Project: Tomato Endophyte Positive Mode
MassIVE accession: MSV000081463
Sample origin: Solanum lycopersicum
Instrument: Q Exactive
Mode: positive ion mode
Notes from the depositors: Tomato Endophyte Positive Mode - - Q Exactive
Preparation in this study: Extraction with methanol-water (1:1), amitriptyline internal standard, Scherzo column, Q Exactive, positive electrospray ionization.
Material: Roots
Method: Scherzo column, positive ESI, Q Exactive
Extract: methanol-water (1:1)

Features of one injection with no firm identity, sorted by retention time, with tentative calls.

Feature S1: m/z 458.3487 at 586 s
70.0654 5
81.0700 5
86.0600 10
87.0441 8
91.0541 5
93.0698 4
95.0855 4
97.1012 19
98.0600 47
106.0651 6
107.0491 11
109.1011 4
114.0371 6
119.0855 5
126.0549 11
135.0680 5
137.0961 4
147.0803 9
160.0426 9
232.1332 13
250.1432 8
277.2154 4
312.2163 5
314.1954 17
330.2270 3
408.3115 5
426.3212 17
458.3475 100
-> Losses from the precursor: CH4O to 426.3212. By mass alone: 137.0961 C9H13O+, 119.0855 C9H11+, 109.1011 C8H13+, 106.0651 C7H8N+, 97.1012 C7H13+, 95.0855 C7H11+, 93.0698 C7H9+, 91.0541 C7H7+, 87.0441 C4H7O2+, 86.0600 C4H8NO+, 81.0700 C6H9+, 70.0654 C4H8N+. Ranked ion formulas (unconfirmed): C25H48NO6+ 0.42. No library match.

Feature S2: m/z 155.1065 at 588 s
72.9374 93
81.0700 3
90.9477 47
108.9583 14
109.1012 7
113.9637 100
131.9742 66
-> C9H15O2+; most likely C9H14O2 as [M+H]+. No structure assigned. Some main peaks are unassigned, so the spectrum may be mixed.

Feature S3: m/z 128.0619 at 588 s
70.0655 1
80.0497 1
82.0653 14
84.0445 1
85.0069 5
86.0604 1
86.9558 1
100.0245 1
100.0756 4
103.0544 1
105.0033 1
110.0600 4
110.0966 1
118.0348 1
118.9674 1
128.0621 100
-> No confident formula. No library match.

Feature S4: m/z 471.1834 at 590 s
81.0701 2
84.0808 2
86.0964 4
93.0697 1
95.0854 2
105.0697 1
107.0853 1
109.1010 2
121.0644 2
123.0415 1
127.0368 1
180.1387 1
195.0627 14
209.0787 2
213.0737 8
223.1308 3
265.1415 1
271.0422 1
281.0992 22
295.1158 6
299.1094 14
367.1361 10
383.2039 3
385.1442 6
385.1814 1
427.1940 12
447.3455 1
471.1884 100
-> Losses from the precursor: CO2 to 427.1940. By mass alone: 109.1010 C8H13+, 95.0854 C7H11+, 93.0697 C7H9+, 86.0964 C5H12N+, 84.0808 C5H10N+, 81.0701 C6H9+. Commonly read as 86.0964 (leucine or isoleucine immonium), though other structures fit. No confident formula. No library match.

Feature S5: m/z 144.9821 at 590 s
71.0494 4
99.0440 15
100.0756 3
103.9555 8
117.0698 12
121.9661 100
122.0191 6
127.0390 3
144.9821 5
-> Likely inorganic or metal-containing ion. A better scan would help confirm this.

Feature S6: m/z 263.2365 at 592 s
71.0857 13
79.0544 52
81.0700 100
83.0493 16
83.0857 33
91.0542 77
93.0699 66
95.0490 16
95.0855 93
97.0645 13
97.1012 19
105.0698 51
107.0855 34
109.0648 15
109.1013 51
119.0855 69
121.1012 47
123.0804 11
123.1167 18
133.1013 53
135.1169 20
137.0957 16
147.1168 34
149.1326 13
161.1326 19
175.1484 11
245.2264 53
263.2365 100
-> Ion formula C18H31O+; adduct and structure open.
Fragment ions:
- m/z 263.2365 C18H31O+ precursor
- m/z 245.2264 C18H29+ (loss of H2O)
- m/z 175.1484 C13H19+ (loss of C5H12O)
- m/z 161.1326 C12H17+
- m/z 149.1326 C11H17+
- m/z 147.1168 C11H15+
- m/z 137.0957 C9H13O+
- m/z 135.1169 C10H15+
- m/z 133.1013 C10H13+
- m/z 123.1167 C9H15+
- m/z 123.0804 C8H11O+
- m/z 121.1012 C9H13+
- m/z 119.0855 C9H11+
- m/z 109.1013 C8H13+
- m/z 109.0648 C7H9O+
- m/z 107.0855 C8H11+
- m/z 105.0698 C8H9+
- m/z 97.1012 C7H13+
- m/z 97.0645 C6H9O+
- m/z 95.0855 C7H11+
- m/z 95.0490 C6H7O+
- m/z 93.0699 C7H9+
- m/z 91.0542 C7H7+
- m/z 83.0857 C6H11+
- m/z 83.0493 C5H7O+
- m/z 81.0700 C6H9+
- m/z 79.0544 C6H7+
- m/z 71.0857 C5H11+

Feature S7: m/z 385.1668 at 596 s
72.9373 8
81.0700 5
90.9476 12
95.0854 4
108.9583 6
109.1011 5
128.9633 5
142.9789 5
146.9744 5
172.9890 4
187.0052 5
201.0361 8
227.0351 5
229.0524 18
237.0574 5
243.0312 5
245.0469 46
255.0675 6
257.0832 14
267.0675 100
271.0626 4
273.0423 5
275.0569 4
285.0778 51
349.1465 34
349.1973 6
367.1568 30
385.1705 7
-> Reads as iron adduct ion (FeC18H33O5+).

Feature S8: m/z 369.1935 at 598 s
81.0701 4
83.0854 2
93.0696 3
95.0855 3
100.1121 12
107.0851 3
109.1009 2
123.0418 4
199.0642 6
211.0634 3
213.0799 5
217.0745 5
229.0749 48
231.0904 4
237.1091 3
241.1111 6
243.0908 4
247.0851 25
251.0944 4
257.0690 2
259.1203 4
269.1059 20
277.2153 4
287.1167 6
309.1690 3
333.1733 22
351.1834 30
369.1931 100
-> Losses from the precursor: H2O to 351.1834, 2 H2O to 333.1733. By mass alone: 107.0851 C8H11+, 100.1121 C6H14N+, 95.0855 C7H11+, 93.0696 C7H9+, 83.0854 C6H11+, 81.0701 C6H9+. Ranked ion formulas (unconfirmed): C18H30N2O4P+ 0.23; C19H30ClN2O3+ 0.12. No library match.

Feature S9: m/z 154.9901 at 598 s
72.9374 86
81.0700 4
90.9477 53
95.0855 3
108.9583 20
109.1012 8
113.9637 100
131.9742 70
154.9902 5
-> Likely inorganic or metal-containing ion.

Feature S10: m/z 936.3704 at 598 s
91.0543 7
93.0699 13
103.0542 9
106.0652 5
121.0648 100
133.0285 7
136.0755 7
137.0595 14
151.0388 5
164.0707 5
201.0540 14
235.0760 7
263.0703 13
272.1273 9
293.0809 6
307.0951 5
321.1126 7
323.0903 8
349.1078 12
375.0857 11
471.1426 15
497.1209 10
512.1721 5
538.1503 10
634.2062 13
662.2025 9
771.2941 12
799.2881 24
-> Tentatively COc1cc(C=C(Oc2cc3c(cc2OC)C=C(C(=O)NCCc2ccc(O)cc2)C(C(=O)NCCc2ccc(O)cc2)C3c2ccc(O)c(OC)c2)C(=O)NCCc2ccc(O)cc2)ccc1O or a related isomer (C54H53N3O12, [M+H]+).
Candidates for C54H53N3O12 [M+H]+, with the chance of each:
- COc1cc(C=C(Oc2cc3c(cc2OC)C=C(C(=O)NCCc2ccc(O)cc2)C(C(=O)NCCc2ccc(O)cc2)C3c2ccc(O)c(OC)c2)C(=O)NCCc2ccc(O)cc2)ccc1O, p=25%
- other, p=75%
Fragment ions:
- m/z 662.2025 C38H32NO10+
- m/z 538.1503 C31H24NO8+
- m/z 512.1721 C30H26NO7+
- m/z 471.1426 C28H23O7+
- m/z 375.0857 C22H15O6+
- m/z 293.0809 C18H13O4+
- m/z 272.1273 C16H18NO3+
- m/z 263.0703 C17H11O3+
- m/z 235.0760 C16H11O2+
- m/z 201.0540 C12H9O3+
- m/z 164.0707 C9H10NO2+
- m/z 151.0388 C8H7O3+
- m/z 137.0595 C8H9O2+
- m/z 136.0755 C8H10NO+
- m/z 133.0285 C8H5O2+
- m/z 121.0648 C8H9O+
- m/z 106.0652 C7H8N+
- m/z 103.0542 C8H7+
- m/z 93.0699 C7H9+
- m/z 91.0543 C7H7+

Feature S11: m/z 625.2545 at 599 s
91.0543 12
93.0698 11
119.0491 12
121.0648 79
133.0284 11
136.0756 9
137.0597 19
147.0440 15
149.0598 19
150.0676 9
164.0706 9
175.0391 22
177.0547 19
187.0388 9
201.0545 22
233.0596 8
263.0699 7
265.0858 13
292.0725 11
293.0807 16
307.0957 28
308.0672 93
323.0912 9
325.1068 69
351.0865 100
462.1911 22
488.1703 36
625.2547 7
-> Likely Grossamide or its isomer, COc1cc(C2Oc3c(OC)cc(C=CC(=O)NCCc4ccc(O)cc4)cc3C2C(=O)NCCc2ccc(O)cc2)ccc1O or a close isomer (C36H36N2O8, [M+H]+).
Candidates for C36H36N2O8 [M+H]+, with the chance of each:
- Grossamide or its isomer, COc1cc(C2Oc3c(OC)cc(C=CC(=O)NCCc4ccc(O)cc4)cc3C2C(=O)NCCc2ccc(O)cc2)ccc1O, p=35%
- COc1cc(C=C(C(=O)NCCc2ccc(O)cc2)C(=Cc2ccc(O)c(OC)c2)C(=O)NCCc2ccc(O)cc2)ccc1O, p=5%
- COc1cc(O)cc(C2Oc3c(OC)cc(C=CC(=O)NCCc4ccc(O)cc4)cc3C2C(=O)NCCc2ccc(O)cc2)c1, p=3%
- other, p=57%
Fragment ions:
- m/z 625.2547 C36H37N2O8+ precursor
- m/z 488.1703 C28H26NO7+
- m/z 462.1911 C27H28NO6+
- m/z 351.0865 C20H15O6+
- m/z 325.1068 C19H17O5+
- m/z 323.0912 C19H15O5+
- m/z 308.0672 C18H12O5+•
- m/z 307.0957 C19H15O4+
- m/z 293.0807 C18H13O4+
- m/z 292.0725 C18H12O4+•
- m/z 265.0858 C17H13O3+
- m/z 263.0699 C17H11O3+
- m/z 233.0596 C16H9O2+
- m/z 201.0545 C12H9O3+
- m/z 187.0388 C11H7O3+
- m/z 177.0547 C10H9O3+
- m/z 175.0391 C10H7O3+
- m/z 164.0706 C9H10NO2+
- m/z 149.0598 C9H9O2+
- m/z 147.0440 C9H7O2+
- m/z 137.0597 C8H9O2+
- m/z 136.0756 C8H10NO+
- m/z 133.0284 C8H5O2+
- m/z 121.0648 C8H9O+
- m/z 119.0491 C8H7O+
- m/z 93.0698 C7H9+
- m/z 91.0543 C7H7+

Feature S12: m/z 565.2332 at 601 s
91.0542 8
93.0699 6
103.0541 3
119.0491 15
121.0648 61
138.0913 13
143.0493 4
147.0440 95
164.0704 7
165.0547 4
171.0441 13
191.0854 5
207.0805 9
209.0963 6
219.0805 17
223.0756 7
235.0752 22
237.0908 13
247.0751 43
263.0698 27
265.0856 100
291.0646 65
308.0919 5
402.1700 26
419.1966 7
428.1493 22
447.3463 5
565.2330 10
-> Tentatively O=C(C=Cc1ccc2c(c1)C(C(=O)NCCc1ccc(O)cc1)C(c1ccc(O)cc1)O2)NCCc1ccc(O)cc1 (C34H32N2O6, [M+H]+).
Candidates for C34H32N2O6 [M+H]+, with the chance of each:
- O=C(C=Cc1ccc2c(c1)C(C(=O)NCCc1ccc(O)cc1)C(c1ccc(O)cc1)O2)NCCc1ccc(O)cc1, p=69%
- other, p=31%
Fragment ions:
- m/z 565.2330 C34H33N2O6+ precursor
- m/z 428.1493 C26H22NO5+
- m/z 419.1966 C25H27N2O4+
- m/z 402.1700 C25H24NO4+
- m/z 308.0919 C18H14NO4+
- m/z 291.0646 C18H11O4+
- m/z 265.0856 C17H13O3+
- m/z 263.0698 C17H11O3+
- m/z 247.0751 C17H11O2+
- m/z 237.0908 C16H13O2+
- m/z 235.0752 C16H11O2+
- m/z 223.0756 C15H11O2+
- m/z 219.0805 C16H11O+
- m/z 209.0963 C15H13O+
- m/z 207.0805 C15H11O+
- m/z 191.0854 C15H11+
- m/z 171.0441 C11H7O2+
- m/z 165.0547 C9H9O3+
- m/z 164.0704 C9H10NO2+
- m/z 147.0440 C9H7O2+
- m/z 138.0913 C8H12NO+
- m/z 121.0648 C8H9O+
- m/z 119.0491 C8H7O+
- m/z 93.0699 C7H9+
- m/z 91.0542 C7H7+

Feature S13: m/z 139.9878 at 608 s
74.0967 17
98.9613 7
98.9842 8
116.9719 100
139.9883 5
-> Likely inorganic or metal-containing ion.

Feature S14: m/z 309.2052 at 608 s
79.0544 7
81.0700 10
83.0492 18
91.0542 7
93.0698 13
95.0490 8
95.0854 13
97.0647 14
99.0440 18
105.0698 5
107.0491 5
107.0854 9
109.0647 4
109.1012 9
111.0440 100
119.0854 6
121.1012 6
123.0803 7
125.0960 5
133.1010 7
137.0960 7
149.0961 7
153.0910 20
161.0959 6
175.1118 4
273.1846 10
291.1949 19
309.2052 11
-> Tentatively the lipid FA 18:4;O2 (C18H28O4, [M+H]+).
Fragment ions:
- m/z 309.2052 C18H29O4+ precursor
- m/z 291.1949 C18H27O3+ (loss of H2O)
- m/z 273.1846 C18H25O2+ (loss of 2 H2O)
- m/z 175.1118 C12H15O+
- m/z 161.0959 C11H13O+
- m/z 153.0910 C9H13O2+
- m/z 149.0961 C10H13O+
- m/z 137.0960 C9H13O+
- m/z 133.1010 C10H13+
- m/z 125.0960 C8H13O+
- m/z 123.0803 C8H11O+
- m/z 121.1012 C9H13+
- m/z 119.0854 C9H11+
- m/z 111.0440 C6H7O2+
- m/z 109.1012 C8H13+
- m/z 107.0854 C8H11+
- m/z 107.0491 C7H7O+
- m/z 105.0698 C8H9+
- m/z 99.0440 C5H7O2+
- m/z 97.0647 C6H9O+
- m/z 95.0854 C7H11+
- m/z 95.0490 C6H7O+
- m/z 93.0698 C7H9+
- m/z 91.0542 C7H7+
- m/z 83.0492 C5H7O+
- m/z 81.0700 C6H9+
- m/z 79.0544 C6H7+

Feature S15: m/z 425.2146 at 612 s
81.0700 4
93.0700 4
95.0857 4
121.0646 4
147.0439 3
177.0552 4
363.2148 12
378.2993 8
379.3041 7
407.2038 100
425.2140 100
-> C20H34NaO8+; most likely C20H34O8 as [M+Na]+. No structure assigned.
Fragment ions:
- m/z 425.2140 C20H34NaO8+ precursor
- m/z 407.2038 C20H32NaO7+ (loss of H2O)
- m/z 363.2148 C19H32NaO5+ (loss of CH2O3)

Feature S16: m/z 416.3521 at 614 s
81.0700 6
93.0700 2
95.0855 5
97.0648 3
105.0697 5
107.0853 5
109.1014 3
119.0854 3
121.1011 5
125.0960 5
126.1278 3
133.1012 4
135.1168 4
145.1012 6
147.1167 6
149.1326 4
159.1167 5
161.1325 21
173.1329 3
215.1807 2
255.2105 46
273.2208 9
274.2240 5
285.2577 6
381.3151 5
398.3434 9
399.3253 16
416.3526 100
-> Tentatively Jurubidine, CC1CCC2(OC1)OC1CC3C4CCC5CC(N)CCC5(C)C4CCC3(C)C1C2C or a related isomer (C27H45NO2, [M+H]+).
Candidates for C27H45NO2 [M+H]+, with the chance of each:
- Jurubidine, CC1CCC2(OC1)OC1CC3C4CCC5CC(N)CCC5(C)C4CCC3(C)C1C2C, p=26%
- CC1CCC2(OC1)OC1CC3C4CCC5(N)CCCCC5(C)C4CCC3(C)C1C2C, p=6%
- Tomatidine, CC1CCC2(NC1)OC1CC3C4CCC5CC(O)CCC5(C)C4CCC3(C)C1C2C, p=4%
- CC1CCC2(OC1)OC1CC3C4CCC5CCCCC5(C)C4CC(N)C3(C)C1C2C, p=4%
- other, p=60%
Fragment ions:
- m/z 416.3526 C27H46NO2+ precursor
- m/z 399.3253 C27H43O2+ (loss of NH3)
- m/z 398.3434 C27H44NO+ (loss of H2O)
- m/z 381.3151 C27H41O+ (loss of H2O + NH3)
- m/z 285.2577 C21H33+
- m/z 273.2208 C19H29O+
- m/z 255.2105 C19H27+
- m/z 173.1329 C13H17+
- m/z 161.1325 C12H17+
- m/z 159.1167 C12H15+
- m/z 149.1326 C11H17+
- m/z 147.1167 C11H15+
- m/z 145.1012 C11H13+
- m/z 135.1168 C10H15+
- m/z 133.1012 C10H13+
- m/z 126.1278 C8H16N+
- m/z 125.0960 C8H13O+
- m/z 121.1011 C9H13+
- m/z 119.0854 C9H11+
- m/z 109.1014 C8H13+
- m/z 107.0853 C8H11+
- m/z 105.0697 C8H9+
- m/z 97.0648 C6H9O+
- m/z 95.0855 C7H11+
- m/z 93.0700 C7H9+
- m/z 81.0700 C6H9+

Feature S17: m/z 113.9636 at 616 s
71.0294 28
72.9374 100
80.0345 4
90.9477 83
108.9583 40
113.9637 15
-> Reads as iron adduct ion (FeC2H4NO+).

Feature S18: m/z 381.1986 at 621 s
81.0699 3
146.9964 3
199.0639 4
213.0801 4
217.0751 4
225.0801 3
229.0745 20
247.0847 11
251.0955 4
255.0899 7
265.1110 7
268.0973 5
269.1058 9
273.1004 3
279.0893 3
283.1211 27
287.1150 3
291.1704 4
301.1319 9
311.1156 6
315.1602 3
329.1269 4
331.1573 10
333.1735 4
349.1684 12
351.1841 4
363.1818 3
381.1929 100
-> By mass alone: 81.0699 C6H9+. No confident formula. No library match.

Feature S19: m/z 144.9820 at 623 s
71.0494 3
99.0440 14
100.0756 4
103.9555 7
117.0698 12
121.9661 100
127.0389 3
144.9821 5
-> Likely inorganic or metal-containing ion. A better scan would help confirm this.
